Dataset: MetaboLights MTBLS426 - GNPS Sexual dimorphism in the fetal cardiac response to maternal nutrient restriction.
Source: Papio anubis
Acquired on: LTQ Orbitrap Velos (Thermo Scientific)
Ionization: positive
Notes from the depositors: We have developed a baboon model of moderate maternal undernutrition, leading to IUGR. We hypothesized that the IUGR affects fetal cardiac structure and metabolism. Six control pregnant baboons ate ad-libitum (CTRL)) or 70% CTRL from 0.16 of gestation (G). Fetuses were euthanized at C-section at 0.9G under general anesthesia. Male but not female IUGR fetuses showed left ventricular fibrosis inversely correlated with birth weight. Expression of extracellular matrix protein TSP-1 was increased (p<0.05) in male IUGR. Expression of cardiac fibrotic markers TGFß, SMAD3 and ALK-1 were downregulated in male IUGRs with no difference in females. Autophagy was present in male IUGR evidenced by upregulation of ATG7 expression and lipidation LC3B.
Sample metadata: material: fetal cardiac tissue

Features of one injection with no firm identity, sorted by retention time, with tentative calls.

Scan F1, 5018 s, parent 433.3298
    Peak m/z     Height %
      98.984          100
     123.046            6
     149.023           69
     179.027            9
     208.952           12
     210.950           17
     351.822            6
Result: Best ion formula, uncertain: C27H45O4+. Much of the strong signal is not assigned to this ion.

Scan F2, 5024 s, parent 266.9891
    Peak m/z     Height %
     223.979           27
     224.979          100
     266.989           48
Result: Reads as inorganic or metal-containing ion.

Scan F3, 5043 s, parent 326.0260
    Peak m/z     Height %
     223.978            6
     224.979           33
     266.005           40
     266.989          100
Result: Neutral losses: C2H4O2 to 266.005. Tentative formulas, best first: C14H7F3NO5+, score 0.33. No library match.

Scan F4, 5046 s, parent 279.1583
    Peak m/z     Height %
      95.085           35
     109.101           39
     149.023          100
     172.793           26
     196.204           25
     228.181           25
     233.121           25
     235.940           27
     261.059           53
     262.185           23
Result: Likely formula C16H22O4 ([M+H]+, ion C16H23O4+).

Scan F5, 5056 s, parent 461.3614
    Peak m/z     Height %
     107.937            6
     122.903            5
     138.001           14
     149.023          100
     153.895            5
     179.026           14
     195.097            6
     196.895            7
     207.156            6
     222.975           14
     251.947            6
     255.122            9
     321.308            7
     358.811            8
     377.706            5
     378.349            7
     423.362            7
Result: Best ion formula, uncertain: C29H49O4+. This ion alone may not settle the call.
Assigned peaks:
- m/z 149.023 C8H5O3+

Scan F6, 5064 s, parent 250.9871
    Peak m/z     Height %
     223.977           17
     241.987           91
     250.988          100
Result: Reads as inorganic or metal-containing ion. This scan alone may not settle the call.

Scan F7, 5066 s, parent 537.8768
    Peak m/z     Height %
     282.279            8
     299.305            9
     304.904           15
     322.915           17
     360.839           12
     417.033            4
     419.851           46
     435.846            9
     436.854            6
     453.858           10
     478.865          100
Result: Reads as inorganic or metal-containing ion.

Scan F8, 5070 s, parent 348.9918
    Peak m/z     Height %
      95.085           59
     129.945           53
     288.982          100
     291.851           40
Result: Reads as inorganic or metal-containing ion.

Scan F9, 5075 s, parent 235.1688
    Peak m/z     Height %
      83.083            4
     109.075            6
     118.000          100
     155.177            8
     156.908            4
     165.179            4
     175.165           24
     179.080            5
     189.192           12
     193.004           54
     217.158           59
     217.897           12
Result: Best ion formula, uncertain: C15H23O2+. Much of the strong signal is not assigned to this ion.

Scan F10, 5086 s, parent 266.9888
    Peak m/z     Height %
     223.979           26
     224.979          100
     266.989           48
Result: Reads as inorganic or metal-containing ion.

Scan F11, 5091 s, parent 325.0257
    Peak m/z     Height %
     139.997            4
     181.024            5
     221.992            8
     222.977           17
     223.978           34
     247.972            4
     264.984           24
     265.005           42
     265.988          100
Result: Reads as metal adduct ion.

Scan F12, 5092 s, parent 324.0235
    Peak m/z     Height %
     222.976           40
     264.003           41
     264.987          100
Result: Neutral losses: C2H4O2 to 264.003. Tentative formulas, best first: C6H16NO10P2+, score 0.09. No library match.

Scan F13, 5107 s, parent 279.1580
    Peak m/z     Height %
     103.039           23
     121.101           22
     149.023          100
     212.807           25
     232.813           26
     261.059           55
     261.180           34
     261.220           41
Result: Likely formula C16H22O4 ([M+H]+, ion C16H23O4+).

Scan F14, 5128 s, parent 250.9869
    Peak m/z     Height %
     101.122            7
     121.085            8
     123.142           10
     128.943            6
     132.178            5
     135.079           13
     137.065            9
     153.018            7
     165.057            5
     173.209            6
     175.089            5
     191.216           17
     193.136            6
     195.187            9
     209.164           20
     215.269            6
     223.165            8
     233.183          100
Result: Reads as inorganic or metal-containing ion. This scan alone may not settle the call.

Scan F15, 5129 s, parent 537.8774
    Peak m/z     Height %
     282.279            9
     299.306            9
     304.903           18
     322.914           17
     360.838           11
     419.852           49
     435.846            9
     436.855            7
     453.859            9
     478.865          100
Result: Reads as inorganic or metal-containing ion.

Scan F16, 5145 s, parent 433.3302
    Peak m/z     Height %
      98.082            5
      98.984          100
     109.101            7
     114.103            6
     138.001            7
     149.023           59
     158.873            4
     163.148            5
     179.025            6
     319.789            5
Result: Best ion formula, uncertain: C27H45O4+. Much of the strong signal is not assigned to this ion.

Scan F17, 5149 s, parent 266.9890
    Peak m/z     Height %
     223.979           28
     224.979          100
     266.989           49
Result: Reads as inorganic or metal-containing ion.

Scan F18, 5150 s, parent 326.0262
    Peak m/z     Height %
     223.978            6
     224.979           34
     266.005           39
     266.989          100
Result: Neutral losses: C2H4O2 to 266.005. Tentative formulas, best first: C12H12N3O4S2+, score 0.66. The first would be C12H11N3O4S2 as [M+H]+. Assuming C12H12N3O4S2+: peaks explained: 266.989 C10H7N2O3S2+, 266.005 C10H8N3O2S2+, 224.979 C8H5N2O2S2+, 223.978 C4H6N3O4S2+. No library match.

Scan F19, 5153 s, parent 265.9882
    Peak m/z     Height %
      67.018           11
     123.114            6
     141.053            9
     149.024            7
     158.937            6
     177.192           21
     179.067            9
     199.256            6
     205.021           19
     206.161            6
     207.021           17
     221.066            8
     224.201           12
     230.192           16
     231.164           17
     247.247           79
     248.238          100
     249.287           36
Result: Reads as inorganic or metal-containing ion. This scan alone may not settle the call.

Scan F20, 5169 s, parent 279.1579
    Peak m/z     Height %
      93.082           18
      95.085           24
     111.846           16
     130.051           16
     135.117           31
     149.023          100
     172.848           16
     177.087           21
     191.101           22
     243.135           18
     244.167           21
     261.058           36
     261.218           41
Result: Ion formula C16H23O4+; adduct and structure open.

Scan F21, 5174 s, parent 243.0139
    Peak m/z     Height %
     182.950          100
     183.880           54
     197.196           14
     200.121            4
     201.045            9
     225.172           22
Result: Reads as inorganic or metal-containing ion. This scan alone may not settle the call.

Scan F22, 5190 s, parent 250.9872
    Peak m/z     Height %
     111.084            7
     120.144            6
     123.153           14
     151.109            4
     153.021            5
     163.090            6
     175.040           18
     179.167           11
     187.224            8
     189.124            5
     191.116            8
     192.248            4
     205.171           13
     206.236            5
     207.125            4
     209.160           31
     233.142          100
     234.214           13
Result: Reads as inorganic or metal-containing ion. This scan alone may not settle the call.

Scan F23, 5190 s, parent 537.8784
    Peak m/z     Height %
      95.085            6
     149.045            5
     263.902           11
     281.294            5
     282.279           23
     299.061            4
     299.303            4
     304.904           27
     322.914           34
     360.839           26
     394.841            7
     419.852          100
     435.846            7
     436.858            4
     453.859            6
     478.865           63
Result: Reads as inorganic or metal-containing ion.

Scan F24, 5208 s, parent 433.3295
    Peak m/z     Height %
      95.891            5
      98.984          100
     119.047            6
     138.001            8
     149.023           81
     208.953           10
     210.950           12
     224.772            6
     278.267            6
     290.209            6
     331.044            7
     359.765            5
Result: Best ion formula, uncertain: C27H45O4+.

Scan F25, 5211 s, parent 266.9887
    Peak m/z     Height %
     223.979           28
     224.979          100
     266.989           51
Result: Reads as inorganic or metal-containing ion.
